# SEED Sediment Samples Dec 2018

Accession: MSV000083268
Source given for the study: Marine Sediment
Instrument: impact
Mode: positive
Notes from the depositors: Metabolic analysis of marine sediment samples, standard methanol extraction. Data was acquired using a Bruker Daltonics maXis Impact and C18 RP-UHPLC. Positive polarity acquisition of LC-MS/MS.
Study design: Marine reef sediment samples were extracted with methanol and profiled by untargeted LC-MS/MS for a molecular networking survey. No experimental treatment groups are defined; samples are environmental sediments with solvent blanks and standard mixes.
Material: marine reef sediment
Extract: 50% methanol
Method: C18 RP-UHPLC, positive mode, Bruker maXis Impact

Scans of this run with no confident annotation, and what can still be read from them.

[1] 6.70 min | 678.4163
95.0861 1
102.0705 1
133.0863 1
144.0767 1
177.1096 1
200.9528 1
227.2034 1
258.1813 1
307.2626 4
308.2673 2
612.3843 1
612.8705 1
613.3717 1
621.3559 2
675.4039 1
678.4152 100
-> Small ions: 144.0767 C5H10N3O2+, 133.0863 C6H13O3+. Possible markers: 133.0863 (polyethylene glycol unit). Formula: undetermined. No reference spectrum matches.

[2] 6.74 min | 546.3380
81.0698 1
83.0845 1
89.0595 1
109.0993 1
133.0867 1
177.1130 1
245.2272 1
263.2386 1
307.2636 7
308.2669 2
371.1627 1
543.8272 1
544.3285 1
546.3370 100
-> Small ions: 89.0595 C4H9O2+, 81.0698 C6H9+. Possible markers: 89.0595 (polyethylene glycol unit). Formula: undetermined. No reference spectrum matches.

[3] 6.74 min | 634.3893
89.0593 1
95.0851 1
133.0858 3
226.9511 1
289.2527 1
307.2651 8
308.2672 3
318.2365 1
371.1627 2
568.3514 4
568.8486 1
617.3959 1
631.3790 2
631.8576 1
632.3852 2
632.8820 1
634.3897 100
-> Small ions: 133.0858 C6H13O3+, 95.0851 C7H11+, 89.0593 C4H9O2+. Possible markers: 133.0858 (polyethylene glycol unit), 89.0593 (polyethylene glycol unit). Formula: undetermined. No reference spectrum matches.

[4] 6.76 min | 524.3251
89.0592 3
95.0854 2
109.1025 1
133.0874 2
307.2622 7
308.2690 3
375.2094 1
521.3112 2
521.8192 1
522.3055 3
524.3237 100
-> Small ions: 95.0854 C7H11+, 89.0592 C4H9O2+. Possible markers: 89.0592 (polyethylene glycol unit). Formula: undetermined. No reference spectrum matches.

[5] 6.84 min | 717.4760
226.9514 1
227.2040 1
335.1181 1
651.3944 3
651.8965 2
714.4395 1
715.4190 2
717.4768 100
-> Best ion formula, uncertain: C44H66N2O4P+. A better scan would help confirm this.

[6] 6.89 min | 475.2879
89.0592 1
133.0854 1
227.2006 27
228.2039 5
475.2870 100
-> Tentative formulas, best first: C28H43O4S+ (61% of fragment height). Top candidate: [M+H]+ of C28H42O4S. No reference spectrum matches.

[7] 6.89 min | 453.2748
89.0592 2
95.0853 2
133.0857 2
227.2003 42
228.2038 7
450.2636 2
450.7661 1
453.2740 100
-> [M+H]+ of C27H36N2O4; best candidate, uncertain: Repaglinide, CCOc1cc(CC(=O)NC(CC(C)C)c2ccccc2N2CCCCC2)ccc1C(=O)O. A better scan would help confirm this.
Assigned peaks: 95.0853 = C7H11+; 227.2003 = C14H27O2+; 453.2740 = C27H37N2O4+ precursor
Structure candidates for C27H36N2O4 [M+H]+, most likely first: Repaglinide, CCOc1cc(CC(=O)NC(CC(C)C)c2ccccc2N2CCCCC2)ccc1C(=O)O, p=56%; other, p=44%

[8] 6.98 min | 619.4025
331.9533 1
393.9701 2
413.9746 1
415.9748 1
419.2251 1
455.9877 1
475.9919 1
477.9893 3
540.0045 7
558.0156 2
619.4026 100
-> Best ion formula, uncertain: C30H60NaO11+.

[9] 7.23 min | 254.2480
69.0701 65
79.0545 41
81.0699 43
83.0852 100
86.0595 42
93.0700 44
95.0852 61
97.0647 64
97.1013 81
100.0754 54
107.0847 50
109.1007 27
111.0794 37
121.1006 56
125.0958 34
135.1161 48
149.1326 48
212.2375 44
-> Ion formula C16H32NO+; adduct and structure open.
Assigned peaks: 69.0701 = C5H9+ (loss of C11H23NO); 79.0545 = C6H7+ (loss of C10H25NO); 81.0699 = C6H9+ (loss of C10H23NO); 83.0852 = C6H11+ (loss of C10H21NO); 86.0595 = C4H8NO+ (loss of C12H24); 93.0700 = C7H9+ (loss of C9H23NO); 95.0852 = C7H11+ (loss of C9H21NO); 97.0647 = C6H9O+ (loss of C10H23N); 97.1013 = C7H13+ (loss of C9H19NO); 100.0754 = C5H10NO+ (loss of C11H22); 107.0847 = C8H11+ (loss of C8H21NO); 109.1007 = C8H13+ (loss of C8H19NO); 111.0794 = C7H11O+ (loss of C9H21N); 121.1006 = C9H13+ (loss of C7H19NO); 125.0958 = C8H13O+ (loss of C8H19N); 135.1161 = C10H15+ (loss of C6H17NO); 212.2375 = C14H30N+ (loss of C2H2O)

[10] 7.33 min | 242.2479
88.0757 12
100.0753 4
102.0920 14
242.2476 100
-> C15H32NO+; most likely C15H31NO as [M+H]+. No structure assigned.
Assigned peaks: 88.0757 = C4H10NO+ (loss of C11H22); 100.0753 = C5H10NO+ (loss of C10H22); 102.0920 = C5H12NO+ (loss of C10H20); 242.2476 = C15H32NO+ precursor
Structure candidates for C15H31NO [M+H]+, most likely first: N-tridecylacetamide, CCCCCCCCCCCCCNC(C)=O, p=24%; Pentadecanamide, CCCCCCCCCCCCCCC(N)=O, p=9%; N-methyltetradecanamide, CCCCCCCCCCCCCC(=O)NC, p=6%; other, p=61%

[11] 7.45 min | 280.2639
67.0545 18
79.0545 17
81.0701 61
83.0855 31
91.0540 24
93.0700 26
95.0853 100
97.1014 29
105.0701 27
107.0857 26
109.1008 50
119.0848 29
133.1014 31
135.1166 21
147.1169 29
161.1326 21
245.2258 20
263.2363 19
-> Probably FA 18:2 amide, C18H33NO, as [M+H]+.
Assigned peaks: 67.0545 = C5H7+; 79.0545 = C6H7+; 81.0701 = C6H9+ (loss of C12H25NO); 83.0855 = C6H11+ (loss of C12H23NO); 91.0540 = C7H7+ (loss of C11H27NO); 93.0700 = C7H9+ (loss of C11H25NO); 95.0853 = C7H11+ (loss of C11H23NO); 97.1014 = C7H13+ (loss of C11H21NO); 105.0701 = C8H9+ (loss of C10H25NO); 107.0857 = C8H11+ (loss of C10H23NO); 109.1008 = C8H13+ (loss of C10H21NO); 119.0848 = C9H11+ (loss of C9H23NO); 133.1014 = C10H13+ (loss of C8H21NO); 135.1166 = C10H15+ (loss of C8H19NO); 147.1169 = C11H15+ (loss of C7H19NO); 245.2258 = C18H29+ (loss of H2O + NH3); 263.2363 = C18H31O+ (loss of NH3)

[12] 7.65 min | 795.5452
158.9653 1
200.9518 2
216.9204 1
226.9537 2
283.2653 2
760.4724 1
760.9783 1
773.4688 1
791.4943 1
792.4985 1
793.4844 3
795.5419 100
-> Best ion formula, uncertain: C39H80NaO14+. Another ion of the same compound would help confirm this.

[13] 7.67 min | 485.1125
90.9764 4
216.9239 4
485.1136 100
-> Ion formula C23H21F3N2NaO3S+; adduct and structure open. Another ion of the same compound would help confirm this.

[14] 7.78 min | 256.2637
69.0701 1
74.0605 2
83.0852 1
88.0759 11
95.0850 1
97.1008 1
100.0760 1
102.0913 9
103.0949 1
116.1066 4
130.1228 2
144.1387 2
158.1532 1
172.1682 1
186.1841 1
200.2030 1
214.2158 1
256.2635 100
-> [M+H]+ of C16H33NO; probably Palmitamide, CCCCCCCCCCCCCCCC(N)=O or a near isomer.
Assigned peaks: 69.0701 = C5H9+ (loss of C11H25NO); 74.0605 = C3H8NO+ (loss of C13H26); 83.0852 = C6H11+ (loss of C10H23NO); 88.0759 = C4H10NO+ (loss of C12H24); 95.0850 = C7H11+ (loss of C9H23NO); 97.1008 = C7H13+ (loss of C9H21NO); 100.0760 = C5H10NO+ (loss of C11H24); 102.0913 = C5H12NO+ (loss of C11H22); 116.1066 = C6H14NO+ (loss of C10H20); 130.1228 = C7H16NO+ (loss of C9H18); 144.1387 = C8H18NO+ (loss of C8H16); 158.1532 = C9H20NO+ (loss of C7H14); 186.1841 = C11H24NO+ (loss of C5H10); 214.2158 = C13H28NO+ (loss of C3H6); 256.2635 = C16H34NO+ precursor
Structure candidates for C16H33NO [M+H]+, most likely first: Palmitamide, CCCCCCCCCCCCCCCC(N)=O, p=75%; other, p=25%

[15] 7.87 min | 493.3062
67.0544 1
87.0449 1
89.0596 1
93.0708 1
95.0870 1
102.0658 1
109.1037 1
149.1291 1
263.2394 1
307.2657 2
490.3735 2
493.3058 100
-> Best ion formula, uncertain: C30H41N2O4+. A better scan would help confirm this.
